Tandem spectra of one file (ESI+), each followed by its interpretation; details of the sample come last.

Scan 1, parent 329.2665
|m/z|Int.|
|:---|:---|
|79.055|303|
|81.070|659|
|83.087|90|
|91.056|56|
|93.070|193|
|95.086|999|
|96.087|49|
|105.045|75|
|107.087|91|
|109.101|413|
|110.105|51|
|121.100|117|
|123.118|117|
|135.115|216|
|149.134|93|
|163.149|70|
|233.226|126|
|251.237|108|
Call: Tentatively Avocadene 1-acetate, C=CCCCCCCCCCCCC(O)CC(O)COC(C)=O or a related isomer (C19H36O4, [M+H]+). Estimated probability 0.66. Retention time: 249 s.
Assigned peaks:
  79.055 = C6H7+
  81.070 = C6H9+
  83.087 = C6H11+
  93.070 = C7H9+
  95.086 = C7H11+
  107.087 = C8H11+
  109.101 = C8H13+
  121.100 = C9H13+
  123.118 = C9H15+
  135.115 = C10H15+ (C9H22O4 lost)
  149.134 = C11H17+ (C8H20O4 lost)
  163.149 = C12H19+ (C7H18O4 lost)
  233.226 = C17H29+ (C2H8O4 lost)
  251.237 = C17H31O+ (C2H6O3 lost)
Candidates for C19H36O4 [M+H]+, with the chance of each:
  Avocadene 1-acetate, C=CCCCCCCCCCCCC(O)CC(O)COC(C)=O (0.66)
  [(3R,5R)-1,3-dihydroxyheptadec-16-en-5-yl] acetate, C=CCCCCCCCCCCC(CC(O)CCO)OC(C)=O (0.07)
  3,5-dihydroxyheptadec-16-enyl acetate, C=CCCCCCCCCCCC(O)CC(O)CCOC(C)=O (0.05)
  1,5-dihydroxyheptadec-16-en-3-yl acetate, C=CCCCCCCCCCCC(O)CC(CCO)OC(C)=O (0.04)
  none of these (0.18)

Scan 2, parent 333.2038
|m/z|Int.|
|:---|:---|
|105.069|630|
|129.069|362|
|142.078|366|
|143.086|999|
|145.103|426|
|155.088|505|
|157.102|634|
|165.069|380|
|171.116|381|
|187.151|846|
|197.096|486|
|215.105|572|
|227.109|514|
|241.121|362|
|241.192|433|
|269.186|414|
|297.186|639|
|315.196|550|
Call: C20H29O4+; most likely C20H28O4 as [M+H]+. No structure assigned. Estimated probability 0.81. Retention time: 167 s.
Assigned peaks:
  105.069 = C8H9+
  129.069 = C10H9+
  143.086 = C11H11+ (C9H18O4 lost)
  145.103 = C11H13+ (C9H16O4 lost)
  157.102 = C12H13+ (C8H16O4 lost)
  165.069 = C13H9+ (C7H20O4 lost)
  171.116 = C13H15+ (C7H14O4 lost)
  215.105 = C14H15O2+ (C6H14O2 lost)
  297.186 = C20H25O2+ (2 H2O lost)
  315.196 = C20H27O3+ (H2O lost)

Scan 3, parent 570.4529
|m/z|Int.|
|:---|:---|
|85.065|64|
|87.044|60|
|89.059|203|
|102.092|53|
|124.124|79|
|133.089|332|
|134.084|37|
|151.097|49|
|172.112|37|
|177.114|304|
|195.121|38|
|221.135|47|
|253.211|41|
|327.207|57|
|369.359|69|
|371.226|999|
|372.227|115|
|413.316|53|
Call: Ion formula probably C29H64NO9+. This scan alone may not settle the call. Estimated probability 0.87. Retention time: 263 s.
Assigned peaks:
  85.065 = C5H9O+
  87.044 = C4H7O2+
  89.059 = C4H9O2+
  151.097 = C6H15O4+
  371.226 = C16H35O9+ (C13H29N lost)

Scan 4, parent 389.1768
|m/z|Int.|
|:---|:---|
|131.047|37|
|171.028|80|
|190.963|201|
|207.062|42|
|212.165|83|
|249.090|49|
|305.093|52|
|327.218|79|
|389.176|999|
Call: Ion formula probably C16H30NaO9+. This ion alone may not settle the call. Retention time: 108 s.

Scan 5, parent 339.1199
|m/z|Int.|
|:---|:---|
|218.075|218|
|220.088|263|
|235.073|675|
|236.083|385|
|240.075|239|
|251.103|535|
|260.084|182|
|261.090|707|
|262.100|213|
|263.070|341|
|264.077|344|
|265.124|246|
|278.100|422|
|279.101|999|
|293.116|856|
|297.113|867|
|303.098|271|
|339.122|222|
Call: Ion formula probably C20H19O5+. Estimated probability 0.79. Retention time: 184 s.
Assigned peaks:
  235.073 = C16H11O2+ (C4H8O3 lost)
  261.090 = C18H13O2+ (C2H6O3 lost)
  263.070 = C17H11O3+ (C3H8O2 lost)
  265.124 = C18H17O2+ (C2H2O3 lost)
  279.101 = C18H15O3+ (C2H4O2 lost)
  293.116 = C19H17O3+ (CH2O2 lost)
  297.113 = C18H17O4+ (C2H2O lost)
  303.098 = C20H15O3+ (2 H2O lost)
  339.122 = C20H19O5+ precursor
Candidates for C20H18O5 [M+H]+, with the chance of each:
  COc1cccc2c1C1Oc3ccc4c(c3C2O1)C(=O)CC(C)(O)C4 (0.20)
  Methyl tanshinonate, COC(=O)C1(C)CCCc2c1ccc1c2C(=O)C(=O)c2c(C)coc2-1 (0.18)
  Angucyclinone C, COc1cccc2c1COc1ccc3c(c1C2=O)C(=O)CC(C)(O)C3 (0.08)
  none of these (0.54)

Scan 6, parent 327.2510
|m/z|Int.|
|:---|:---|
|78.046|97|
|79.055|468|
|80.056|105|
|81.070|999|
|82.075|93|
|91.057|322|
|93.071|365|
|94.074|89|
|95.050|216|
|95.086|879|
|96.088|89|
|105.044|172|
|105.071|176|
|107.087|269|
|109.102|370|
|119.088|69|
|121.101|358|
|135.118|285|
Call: Ion formula probably C19H35O4+. This scan alone may not settle the call. Estimated probability 0.71. Retention time: 226 s.
Assigned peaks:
  79.055 = C6H7+
  81.070 = C6H9+
  93.071 = C7H9+
  95.050 = C6H7O+
  95.086 = C7H11+
  105.071 = C8H9+
  107.087 = C8H11+
  109.102 = C8H13+
  121.101 = C9H13+
  135.118 = C10H15+ (C9H20O4 lost)
Candidates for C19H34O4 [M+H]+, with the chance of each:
  Avocadyne Acetate, C#CCCCCCCCCCCCC(O)CC(O)COC(C)=O (0.21)
  1,2-dihydroxyheptadec-16-yn-4-yl acetate, C#CCCCCCCCCCCCC(CC(O)CO)OC(C)=O (0.03)
  none of these (0.76)

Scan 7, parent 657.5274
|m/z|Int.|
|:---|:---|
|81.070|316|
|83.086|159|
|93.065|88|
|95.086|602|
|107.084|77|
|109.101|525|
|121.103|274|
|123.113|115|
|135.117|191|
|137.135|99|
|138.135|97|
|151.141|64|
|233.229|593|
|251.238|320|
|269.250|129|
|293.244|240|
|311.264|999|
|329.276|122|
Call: Ion formula probably C38H73O8+. This ion alone may not settle the call. Estimated probability 0.69. Retention time: 251 s.
Assigned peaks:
  81.070 = C6H9+
  83.086 = C6H11+
  95.086 = C7H11+
  109.101 = C8H13+
  135.117 = C10H15+
  233.229 = C17H29+
  251.238 = C17H31O+
  269.250 = C17H33O2+

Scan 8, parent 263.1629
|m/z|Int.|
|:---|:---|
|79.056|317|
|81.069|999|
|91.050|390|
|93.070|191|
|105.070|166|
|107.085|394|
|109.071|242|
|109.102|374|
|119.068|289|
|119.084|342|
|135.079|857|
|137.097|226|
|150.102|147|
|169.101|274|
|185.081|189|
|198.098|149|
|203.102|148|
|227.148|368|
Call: Ion formula probably C16H23O3+. Estimated probability 0.54. Retention time: 147 s.
Assigned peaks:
  79.056 = C6H7+ (C10H16O3 lost)
  81.069 = C6H9+ (C10H14O3 lost)
  93.070 = C7H9+ (C9H14O3 lost)
  105.070 = C8H9+ (C8H14O3 lost)
  107.085 = C8H11+ (C8H12O3 lost)
  109.102 = C8H13+ (C8H10O3 lost)
  119.084 = C9H11+ (C7H12O3 lost)
  135.079 = C9H11O+ (C7H12O2 lost)
  137.097 = C9H13O+ (C7H10O2 lost)
  169.101 = C13H13+ (C3H10O3 lost)

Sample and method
Acquired on: Maxis II HD Bruker q-TOF
Study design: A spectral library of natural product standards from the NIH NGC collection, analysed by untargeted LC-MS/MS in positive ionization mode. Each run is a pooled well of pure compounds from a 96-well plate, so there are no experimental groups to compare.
Preparation in this study: Pooled pure compounds per plate column, analysed by LC-ESI-MS/MS on a Maxis II HD Bruker q-TOF in positive mode with one LC method.
This injection: run type: standard
Study: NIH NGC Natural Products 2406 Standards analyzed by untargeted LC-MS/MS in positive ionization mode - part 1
